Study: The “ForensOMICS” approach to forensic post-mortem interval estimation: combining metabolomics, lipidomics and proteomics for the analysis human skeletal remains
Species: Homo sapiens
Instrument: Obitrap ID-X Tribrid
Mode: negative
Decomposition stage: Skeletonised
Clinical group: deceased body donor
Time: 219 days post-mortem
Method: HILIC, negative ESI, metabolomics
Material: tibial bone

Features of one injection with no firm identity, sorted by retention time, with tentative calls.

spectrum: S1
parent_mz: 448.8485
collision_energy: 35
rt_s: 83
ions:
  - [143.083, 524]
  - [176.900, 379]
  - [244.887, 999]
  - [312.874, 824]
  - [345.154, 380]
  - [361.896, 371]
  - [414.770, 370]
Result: Reads as inorganic or metal-containing ion. (p = 0.65) The spectrum may be mixed.

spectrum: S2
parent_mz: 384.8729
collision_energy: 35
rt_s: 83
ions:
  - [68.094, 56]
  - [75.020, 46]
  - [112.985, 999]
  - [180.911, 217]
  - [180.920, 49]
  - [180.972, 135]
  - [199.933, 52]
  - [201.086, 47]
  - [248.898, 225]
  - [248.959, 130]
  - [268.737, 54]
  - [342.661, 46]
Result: Reads as inorganic or metal-containing ion. (p = 0.80) The spectrum may be mixed.

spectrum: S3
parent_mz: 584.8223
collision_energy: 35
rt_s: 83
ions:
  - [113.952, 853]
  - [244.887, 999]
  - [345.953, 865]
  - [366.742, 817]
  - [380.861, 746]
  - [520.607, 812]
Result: Reads as inorganic or metal-containing ion. (p = 0.65)

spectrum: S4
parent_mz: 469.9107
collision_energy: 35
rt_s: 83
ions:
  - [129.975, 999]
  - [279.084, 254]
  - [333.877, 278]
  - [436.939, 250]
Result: Reads as inorganic or metal-containing ion. (p = 0.65)

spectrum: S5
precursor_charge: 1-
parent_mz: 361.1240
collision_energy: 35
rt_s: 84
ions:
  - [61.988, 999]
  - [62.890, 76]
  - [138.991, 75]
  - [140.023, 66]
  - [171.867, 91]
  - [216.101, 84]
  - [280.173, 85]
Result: Candidate ion formulas, none certain: C14H21N2O9- 0.25.

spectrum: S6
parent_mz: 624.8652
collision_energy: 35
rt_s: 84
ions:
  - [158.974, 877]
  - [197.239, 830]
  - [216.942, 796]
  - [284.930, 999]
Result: Reads as inorganic or metal-containing ion. (p = 0.65) The spectrum may be mixed.

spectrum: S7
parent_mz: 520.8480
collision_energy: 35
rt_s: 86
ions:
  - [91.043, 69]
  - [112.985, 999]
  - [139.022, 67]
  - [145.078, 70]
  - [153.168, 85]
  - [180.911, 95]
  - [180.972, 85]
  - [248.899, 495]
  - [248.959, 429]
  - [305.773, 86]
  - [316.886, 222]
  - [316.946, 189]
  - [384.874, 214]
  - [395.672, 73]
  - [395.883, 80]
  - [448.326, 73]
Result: Reads as inorganic or metal-containing ion. (p = 0.80) The spectrum may be mixed.

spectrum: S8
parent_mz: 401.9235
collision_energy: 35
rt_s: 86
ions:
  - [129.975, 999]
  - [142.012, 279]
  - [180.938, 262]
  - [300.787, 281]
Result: Reads as inorganic or metal-containing ion. (p = 0.65)

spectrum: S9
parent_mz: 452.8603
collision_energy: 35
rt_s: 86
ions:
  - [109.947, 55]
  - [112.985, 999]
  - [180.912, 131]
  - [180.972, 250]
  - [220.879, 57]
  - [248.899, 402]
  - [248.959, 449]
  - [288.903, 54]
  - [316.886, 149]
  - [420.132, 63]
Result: Reads as inorganic or metal-containing ion. (p = 0.80) The spectrum may be mixed.

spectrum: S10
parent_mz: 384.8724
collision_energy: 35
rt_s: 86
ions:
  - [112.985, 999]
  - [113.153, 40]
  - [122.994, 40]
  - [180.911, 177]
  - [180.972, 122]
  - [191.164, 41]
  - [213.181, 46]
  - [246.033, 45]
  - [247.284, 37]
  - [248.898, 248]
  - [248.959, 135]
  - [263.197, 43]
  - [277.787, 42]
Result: Reads as inorganic or metal-containing ion. (p = 0.80) The spectrum may be mixed.

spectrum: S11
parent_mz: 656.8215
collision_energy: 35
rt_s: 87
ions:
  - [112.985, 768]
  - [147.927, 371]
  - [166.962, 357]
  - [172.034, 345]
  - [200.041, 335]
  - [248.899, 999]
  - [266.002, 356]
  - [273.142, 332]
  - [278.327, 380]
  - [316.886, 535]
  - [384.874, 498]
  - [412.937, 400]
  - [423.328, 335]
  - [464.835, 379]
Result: Reads as inorganic or metal-containing ion. (p = 0.65) The spectrum may be mixed.

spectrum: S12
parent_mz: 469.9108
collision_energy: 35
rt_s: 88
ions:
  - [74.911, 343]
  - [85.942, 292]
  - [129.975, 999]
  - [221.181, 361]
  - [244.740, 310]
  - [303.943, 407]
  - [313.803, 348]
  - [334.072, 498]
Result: Reads as inorganic or metal-containing ion. (p = 0.65)

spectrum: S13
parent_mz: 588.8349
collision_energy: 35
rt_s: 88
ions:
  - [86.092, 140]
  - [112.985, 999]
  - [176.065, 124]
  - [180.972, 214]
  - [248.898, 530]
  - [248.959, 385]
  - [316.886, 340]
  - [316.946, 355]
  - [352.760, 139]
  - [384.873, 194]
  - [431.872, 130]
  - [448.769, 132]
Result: Reads as inorganic or metal-containing ion. (p = 0.80) The spectrum may be mixed.

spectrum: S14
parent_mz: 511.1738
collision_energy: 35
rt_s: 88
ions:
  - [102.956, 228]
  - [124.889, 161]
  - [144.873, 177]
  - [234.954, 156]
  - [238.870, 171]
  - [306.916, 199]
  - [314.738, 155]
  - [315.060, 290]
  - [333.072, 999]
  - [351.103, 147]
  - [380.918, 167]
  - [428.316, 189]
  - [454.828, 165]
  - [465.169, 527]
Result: Neutral losses: CH2O2 to 465.169. The spectrum may be mixed.

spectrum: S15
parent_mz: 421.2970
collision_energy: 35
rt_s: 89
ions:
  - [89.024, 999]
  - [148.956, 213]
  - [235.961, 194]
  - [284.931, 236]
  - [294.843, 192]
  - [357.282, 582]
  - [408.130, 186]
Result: Neutral losses: CH2O2 + H2O to 357.282.

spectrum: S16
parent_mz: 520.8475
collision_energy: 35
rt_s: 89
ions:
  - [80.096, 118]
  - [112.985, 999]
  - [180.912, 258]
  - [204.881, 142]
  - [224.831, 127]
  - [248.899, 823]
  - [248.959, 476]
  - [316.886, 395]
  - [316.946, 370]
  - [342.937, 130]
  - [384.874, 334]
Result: Reads as inorganic or metal-containing ion. (p = 0.80) The spectrum may be mixed.

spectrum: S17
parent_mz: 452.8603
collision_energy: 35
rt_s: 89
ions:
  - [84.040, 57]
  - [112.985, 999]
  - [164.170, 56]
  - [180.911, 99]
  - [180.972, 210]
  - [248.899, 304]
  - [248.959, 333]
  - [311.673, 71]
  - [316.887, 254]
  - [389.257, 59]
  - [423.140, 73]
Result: Reads as inorganic or metal-containing ion. (p = 0.80) The spectrum may be mixed.

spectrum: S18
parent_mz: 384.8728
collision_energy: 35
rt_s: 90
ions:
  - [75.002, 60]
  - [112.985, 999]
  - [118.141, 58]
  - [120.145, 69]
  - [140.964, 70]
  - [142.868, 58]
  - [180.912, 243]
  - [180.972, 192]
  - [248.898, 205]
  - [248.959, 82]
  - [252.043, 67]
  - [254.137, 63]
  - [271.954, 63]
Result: Reads as inorganic or metal-containing ion. (p = 0.80) The spectrum may be mixed.

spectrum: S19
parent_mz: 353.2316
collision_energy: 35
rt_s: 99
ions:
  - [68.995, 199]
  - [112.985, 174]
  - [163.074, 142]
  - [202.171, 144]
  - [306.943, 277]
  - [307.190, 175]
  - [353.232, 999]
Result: Ion formula C20H33O5-; adduct and structure open. This scan alone may not settle the call.

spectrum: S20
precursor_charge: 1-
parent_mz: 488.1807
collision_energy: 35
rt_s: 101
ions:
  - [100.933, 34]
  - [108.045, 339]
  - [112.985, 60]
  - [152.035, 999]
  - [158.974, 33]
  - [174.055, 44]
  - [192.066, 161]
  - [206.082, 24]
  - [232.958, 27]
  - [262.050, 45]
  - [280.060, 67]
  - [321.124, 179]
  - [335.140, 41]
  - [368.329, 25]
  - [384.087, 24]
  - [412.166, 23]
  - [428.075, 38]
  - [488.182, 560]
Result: Likely formula C27H27N3O6 ([M-H]-, ion C27H26N3O6-). (p = 0.88).
Peak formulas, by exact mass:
- 108.045 = C6H6NO-
- 152.035 = C7H6NO3-
- 174.055 = C10H8NO2-
- 192.066 = C10H10NO3-
- 280.060 = C16H10NO4-
- 321.124 = C19H17N2O3-
- 488.182 = precursor

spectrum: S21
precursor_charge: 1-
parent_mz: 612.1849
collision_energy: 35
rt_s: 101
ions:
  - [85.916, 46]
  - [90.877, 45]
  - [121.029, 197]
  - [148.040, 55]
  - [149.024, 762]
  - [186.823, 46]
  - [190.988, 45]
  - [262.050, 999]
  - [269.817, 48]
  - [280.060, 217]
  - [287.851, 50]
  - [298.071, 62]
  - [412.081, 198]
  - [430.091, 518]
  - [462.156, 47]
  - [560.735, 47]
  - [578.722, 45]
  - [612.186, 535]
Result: Candidate ion formulas, none certain: C27H35NO13P- 0.48.

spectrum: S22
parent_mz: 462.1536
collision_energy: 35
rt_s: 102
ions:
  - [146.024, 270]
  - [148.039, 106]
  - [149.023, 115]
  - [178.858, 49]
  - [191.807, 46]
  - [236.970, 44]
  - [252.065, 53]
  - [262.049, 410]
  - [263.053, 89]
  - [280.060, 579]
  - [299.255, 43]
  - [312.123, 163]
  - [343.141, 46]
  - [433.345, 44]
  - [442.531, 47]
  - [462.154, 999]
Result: Likely formula C26H25NO7 ([M-H]-, ion C26H24NO7-). (p = 0.83).
Peak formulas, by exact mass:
- 148.039 = C8H6NO2-
- 149.023 = C8H5O3-
- 252.065 = C15H10NO3-
- 280.060 = C16H10NO4-
- 312.123 = C18H18NO4-
- 462.154 = precursor

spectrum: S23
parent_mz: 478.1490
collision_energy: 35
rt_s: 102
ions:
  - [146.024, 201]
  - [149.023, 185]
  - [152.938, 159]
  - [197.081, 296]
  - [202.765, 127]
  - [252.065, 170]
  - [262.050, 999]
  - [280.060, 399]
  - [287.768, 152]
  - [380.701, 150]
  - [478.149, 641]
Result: Candidate ion formulas, none certain: C26H24NO8- 0.29.

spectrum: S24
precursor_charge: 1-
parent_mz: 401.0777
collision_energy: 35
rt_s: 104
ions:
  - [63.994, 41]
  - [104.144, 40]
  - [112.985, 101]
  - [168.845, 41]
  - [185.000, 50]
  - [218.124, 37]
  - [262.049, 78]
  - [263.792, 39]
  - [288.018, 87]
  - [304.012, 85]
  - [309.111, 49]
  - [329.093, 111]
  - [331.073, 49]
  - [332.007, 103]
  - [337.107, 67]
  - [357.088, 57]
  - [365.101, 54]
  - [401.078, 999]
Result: Tentatively Mollicellin J, CC(C)=CCc1c(O)cc2c(c1C)OC(=O)c1c(C)c(Cl)c(O)c(C=O)c1O2 (C21H19ClO6, [M-H]-). (p = 0.58).
Structure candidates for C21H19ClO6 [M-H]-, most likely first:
- Mollicellin J, CC(C)=CCc1c(O)cc2c(c1C)OC(=O)c1c(C)c(Cl)c(O)c(C=O)c1O2, p=0.58
- something else, p=0.42
Peak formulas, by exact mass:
- 185.000 = C8H6ClO3-
- 309.111 = C19H17O4-
- 329.093 = C19H18ClO3-
- 331.073 = C18H16ClO4-
- 337.107 = C20H17O5-
- 357.088 = C20H18ClO4-
- 365.101 = C21H17O6-
- 401.078 = precursor

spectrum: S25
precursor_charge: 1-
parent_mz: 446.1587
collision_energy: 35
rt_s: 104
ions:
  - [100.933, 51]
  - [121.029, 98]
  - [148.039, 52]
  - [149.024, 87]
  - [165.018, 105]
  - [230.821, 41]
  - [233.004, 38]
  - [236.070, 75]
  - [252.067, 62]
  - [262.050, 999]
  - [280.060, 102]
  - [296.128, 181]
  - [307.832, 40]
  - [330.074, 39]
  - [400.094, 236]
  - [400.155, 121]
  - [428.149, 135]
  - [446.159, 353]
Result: Best ion formula, uncertain: C26H24NO6-. (p = 0.55).
Peak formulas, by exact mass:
- 121.029 = C7H5O2-
- 148.039 = C8H6NO2-
- 149.024 = C8H5O3-
- 165.018 = C8H5O4-
- 236.070 = C15H10NO2-
- 252.067 = C15H10NO3-
- 280.060 = C16H10NO4-
- 296.128 = C18H18NO3-
- 400.155 = C25H22NO4-
- 428.149 = C26H22NO5-
- 446.159 = precursor
